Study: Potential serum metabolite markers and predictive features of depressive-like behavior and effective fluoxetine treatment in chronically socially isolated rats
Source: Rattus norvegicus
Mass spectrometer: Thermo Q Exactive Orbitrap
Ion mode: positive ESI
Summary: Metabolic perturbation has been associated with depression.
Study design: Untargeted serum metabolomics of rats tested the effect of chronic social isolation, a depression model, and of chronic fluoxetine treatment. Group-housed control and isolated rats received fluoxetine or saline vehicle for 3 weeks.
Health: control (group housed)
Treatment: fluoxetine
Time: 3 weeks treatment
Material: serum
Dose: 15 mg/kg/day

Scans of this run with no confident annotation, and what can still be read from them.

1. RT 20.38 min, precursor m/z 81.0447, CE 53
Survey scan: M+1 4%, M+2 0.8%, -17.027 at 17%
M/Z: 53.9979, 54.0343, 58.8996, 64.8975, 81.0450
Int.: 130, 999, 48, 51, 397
Precursor loses HCN to 54.0343. C4H5N2+; most likely C4H4N2 as [M+H]+. No structure assigned.
Ranked candidates for C4H4N2 [M+H]+: Pyrimidine, c1cncnc1, p=37% | Pyrazine, c1cnccn1, p=18% | Pyridazine, c1ccnnc1, p=5% | none of these, p=40%

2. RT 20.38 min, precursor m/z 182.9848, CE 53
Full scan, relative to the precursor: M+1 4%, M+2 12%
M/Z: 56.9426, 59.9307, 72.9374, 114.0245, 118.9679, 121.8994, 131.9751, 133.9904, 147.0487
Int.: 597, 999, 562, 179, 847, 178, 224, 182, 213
Likely inorganic or metal-containing ion.

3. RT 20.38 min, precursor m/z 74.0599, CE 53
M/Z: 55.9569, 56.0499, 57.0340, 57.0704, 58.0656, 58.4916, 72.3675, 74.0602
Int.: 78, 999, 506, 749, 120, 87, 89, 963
Precursor loses NH3 to 57.0340, H2O to 56.0499. C3H8NO+; most likely C3H7NO as [M+H]+. No structure assigned. The spectrum may be mixed.
Ranked candidates for C3H7NO [M+H]+: Aminoacetone, CC(=O)CN, p=51% | none of these, p=49%

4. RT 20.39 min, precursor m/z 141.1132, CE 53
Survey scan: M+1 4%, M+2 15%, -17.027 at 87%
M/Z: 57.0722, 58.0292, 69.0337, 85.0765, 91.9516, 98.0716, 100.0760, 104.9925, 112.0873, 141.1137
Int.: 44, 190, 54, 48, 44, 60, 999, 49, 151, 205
The ion is C6H13N4+. Much of the strong signal is not assigned to this ion.

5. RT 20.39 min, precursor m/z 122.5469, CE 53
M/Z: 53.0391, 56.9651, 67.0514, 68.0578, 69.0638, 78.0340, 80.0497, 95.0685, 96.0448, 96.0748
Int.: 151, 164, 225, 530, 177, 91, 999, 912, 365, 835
No confident match or formula.

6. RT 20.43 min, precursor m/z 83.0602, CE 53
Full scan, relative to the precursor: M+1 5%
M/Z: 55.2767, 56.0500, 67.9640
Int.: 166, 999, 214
Precursor loses HCN to 56.0500. C4H7N2+; most likely C4H6N2 as [M+H]+. No structure assigned. This scan alone may not settle the call.
Ranked candidates for C4H6N2 [M+H]+: Fomepizole, Cc1cn[nH]c1, p=37% | 1-Methylimidazole, Cn1ccnc1, p=10% | 4-methylimidazole, Cc1cnc[nH]1, p=7% | none of these, p=46%

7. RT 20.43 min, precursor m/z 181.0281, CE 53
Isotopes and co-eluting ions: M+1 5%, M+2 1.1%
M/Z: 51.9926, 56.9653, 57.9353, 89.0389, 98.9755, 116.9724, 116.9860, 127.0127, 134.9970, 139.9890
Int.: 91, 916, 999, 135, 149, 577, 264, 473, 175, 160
Likely inorganic or metal-containing ion.

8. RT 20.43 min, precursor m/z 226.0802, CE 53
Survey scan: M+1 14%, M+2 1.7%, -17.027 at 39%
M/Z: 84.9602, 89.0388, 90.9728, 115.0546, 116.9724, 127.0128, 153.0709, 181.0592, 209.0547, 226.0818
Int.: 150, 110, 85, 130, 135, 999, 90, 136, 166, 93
Precursor loses NH3 to 209.0547, CH3NO to 181.0592. The ion is C12H15ClNO+. The selected precursor is its M+2 isotope peak.

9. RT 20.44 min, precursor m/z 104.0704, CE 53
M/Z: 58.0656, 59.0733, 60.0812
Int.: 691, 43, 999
Precursor loses CO2 to 60.0812, CH2O2 to 58.0656. C4H10NO2+; most likely C4H9NO2 as [M+H]+. No structure assigned. The spectrum may be mixed.

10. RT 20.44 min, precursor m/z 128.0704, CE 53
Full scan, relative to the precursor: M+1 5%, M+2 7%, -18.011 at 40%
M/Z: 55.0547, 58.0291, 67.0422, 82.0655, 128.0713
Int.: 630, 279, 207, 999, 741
Precursor loses CH2O2 to 82.0655. C6H10NO2+; most likely C6H9NO2 as [M+H]+. No structure assigned.
Ranked candidates for C6H9NO2 [M+H]+: Baikiain, O=C(O)C1CC=CCN1, p=7% | 4-Methylene-proline, C=C1CNC(C(=O)O)C1, p=6% | 4-methyl-2-pyrroline-5-carboxylic acid, CC1C=CNC1C(=O)O, p=5% | none of these, p=82%

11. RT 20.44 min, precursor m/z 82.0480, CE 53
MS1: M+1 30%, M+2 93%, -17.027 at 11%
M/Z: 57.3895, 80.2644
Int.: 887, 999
Ion formula probably C4H5N2+. The selected precursor is its M+1 isotope peak.

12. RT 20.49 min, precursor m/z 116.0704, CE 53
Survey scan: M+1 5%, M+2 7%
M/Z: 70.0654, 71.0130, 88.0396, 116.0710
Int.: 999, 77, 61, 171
Precursor loses CH2O2 to 70.0654. [M+H]+ of C5H9NO2; best candidate, uncertain: Proline, O=C(O)C1CCCN1.
Ranked candidates for C5H9NO2 [M+H]+: Proline, O=C(O)C1CCCN1, p=59% | none of these, p=41%

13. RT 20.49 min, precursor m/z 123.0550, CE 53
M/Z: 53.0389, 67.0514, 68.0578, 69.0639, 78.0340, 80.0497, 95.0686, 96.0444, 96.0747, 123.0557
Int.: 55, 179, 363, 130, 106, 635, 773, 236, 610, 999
Precursor loses HCN to 96.0444, HNCO to 80.0497. The ion is C6H7N2O+. The spectrum may be mixed.

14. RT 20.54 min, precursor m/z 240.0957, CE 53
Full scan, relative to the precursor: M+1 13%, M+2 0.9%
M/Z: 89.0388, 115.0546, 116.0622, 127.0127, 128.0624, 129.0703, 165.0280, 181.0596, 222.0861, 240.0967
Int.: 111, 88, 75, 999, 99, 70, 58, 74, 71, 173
The ion is C13H17ClNO+. The selected precursor is its M+2 isotope peak.

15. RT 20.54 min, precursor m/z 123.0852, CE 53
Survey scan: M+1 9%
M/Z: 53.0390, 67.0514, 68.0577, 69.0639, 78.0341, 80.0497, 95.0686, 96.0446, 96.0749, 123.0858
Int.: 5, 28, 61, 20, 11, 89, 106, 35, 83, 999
Precursor loses HCN to 96.0749.

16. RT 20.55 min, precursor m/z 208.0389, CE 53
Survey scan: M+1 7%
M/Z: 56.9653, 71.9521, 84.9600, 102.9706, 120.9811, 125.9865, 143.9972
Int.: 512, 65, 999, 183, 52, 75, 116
Likely inorganic or metal-containing ion.

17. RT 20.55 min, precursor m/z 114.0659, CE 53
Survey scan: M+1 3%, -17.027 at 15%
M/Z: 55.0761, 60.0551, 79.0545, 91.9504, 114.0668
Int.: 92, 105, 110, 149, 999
The ion is C4H8N3O+. This scan alone may not settle the call.

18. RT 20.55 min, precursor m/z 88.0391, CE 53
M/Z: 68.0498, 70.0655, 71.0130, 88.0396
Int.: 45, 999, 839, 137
Precursor loses NH3 to 71.0130. The ion is C3H6NO2+. The spectrum may be mixed.

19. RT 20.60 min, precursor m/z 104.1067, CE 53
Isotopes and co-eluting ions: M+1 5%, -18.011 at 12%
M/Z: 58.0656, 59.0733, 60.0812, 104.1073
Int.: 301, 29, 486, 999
Precursor loses C2H6O to 58.0656. [M]+ of C5H14NO; best candidate, uncertain: Choline, C[N+](C)(C)CCO.
Ranked candidates for C5H14NO [M]+: Choline, C[N+](C)(C)CCO, p=67% | none of these, p=33%

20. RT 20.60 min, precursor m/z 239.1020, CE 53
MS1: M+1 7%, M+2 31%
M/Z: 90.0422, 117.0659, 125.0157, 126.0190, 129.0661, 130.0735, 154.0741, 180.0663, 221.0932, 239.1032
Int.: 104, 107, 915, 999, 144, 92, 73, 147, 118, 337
Precursor loses H2O to 221.0932. The ion is C13H17ClNO+. The selected precursor is its M+1 isotope peak.

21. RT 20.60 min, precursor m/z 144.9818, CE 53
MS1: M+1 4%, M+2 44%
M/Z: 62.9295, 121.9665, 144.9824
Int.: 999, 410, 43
Likely inorganic or metal-containing ion.

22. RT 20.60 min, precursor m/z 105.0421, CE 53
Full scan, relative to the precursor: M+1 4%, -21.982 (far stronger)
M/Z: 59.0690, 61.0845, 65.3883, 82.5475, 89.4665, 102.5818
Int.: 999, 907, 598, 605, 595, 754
The ion is C4H6N2Na+. This ion alone may not settle the call. Much of the strong signal is not assigned to this ion.

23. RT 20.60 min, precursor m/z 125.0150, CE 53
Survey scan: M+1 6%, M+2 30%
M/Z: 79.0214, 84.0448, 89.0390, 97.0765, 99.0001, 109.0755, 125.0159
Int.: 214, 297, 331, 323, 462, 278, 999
Precursor loses HCl to 89.0390. The ion is C7H6Cl+. This scan alone may not settle the call.

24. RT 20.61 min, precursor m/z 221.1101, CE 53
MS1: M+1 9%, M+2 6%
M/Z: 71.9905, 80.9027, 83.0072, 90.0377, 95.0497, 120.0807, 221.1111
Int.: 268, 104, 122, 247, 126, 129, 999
[M+H]+ of C12H16N2S; best candidate, uncertain: Xylazine, Cc1cccc(C)c1NC1=NCCCS1.
Ranked candidates for C12H16N2S [M+H]+: Xylazine, Cc1cccc(C)c1NC1=NCCCS1, p=64% | none of these, p=36%

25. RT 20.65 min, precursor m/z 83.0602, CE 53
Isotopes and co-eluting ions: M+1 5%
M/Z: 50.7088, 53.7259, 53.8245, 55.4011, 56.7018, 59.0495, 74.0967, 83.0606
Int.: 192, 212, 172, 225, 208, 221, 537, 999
The ion is C4H7N2+. This scan alone may not settle the call. Much of the strong signal is not assigned to this ion.

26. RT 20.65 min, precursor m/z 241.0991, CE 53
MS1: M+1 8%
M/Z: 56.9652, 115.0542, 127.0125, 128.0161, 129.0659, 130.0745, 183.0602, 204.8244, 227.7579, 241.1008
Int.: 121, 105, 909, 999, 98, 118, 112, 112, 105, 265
No annotation.

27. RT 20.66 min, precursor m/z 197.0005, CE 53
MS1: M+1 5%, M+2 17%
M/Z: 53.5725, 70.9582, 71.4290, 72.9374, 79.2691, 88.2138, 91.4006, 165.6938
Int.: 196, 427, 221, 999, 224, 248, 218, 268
Likely inorganic or metal-containing ion. This scan alone may not settle the call.

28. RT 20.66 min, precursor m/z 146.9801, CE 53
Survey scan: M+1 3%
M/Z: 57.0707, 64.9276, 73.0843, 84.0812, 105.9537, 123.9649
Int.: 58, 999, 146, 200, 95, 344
Likely inorganic or metal-containing ion.

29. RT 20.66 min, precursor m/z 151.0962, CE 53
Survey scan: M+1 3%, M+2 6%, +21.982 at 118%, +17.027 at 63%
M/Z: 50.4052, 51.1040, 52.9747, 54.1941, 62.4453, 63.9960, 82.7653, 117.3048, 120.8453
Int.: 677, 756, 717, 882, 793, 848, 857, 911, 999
Ion formula probably C6H15O4+. Much of the strong signal is not assigned to this ion.

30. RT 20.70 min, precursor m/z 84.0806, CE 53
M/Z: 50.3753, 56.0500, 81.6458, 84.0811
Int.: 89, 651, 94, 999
Precursor loses C2H4 to 56.0500. The ion is C5H10N+. This scan alone may not settle the call. The spectrum may be mixed.
Ranked candidates for C5H11NO [M+H-H2O]+: N-Butylformamide, CCCCNC=O, p=16% | Diethylformamide, CCN(C=O)CC, p=3% | none of these, p=81%
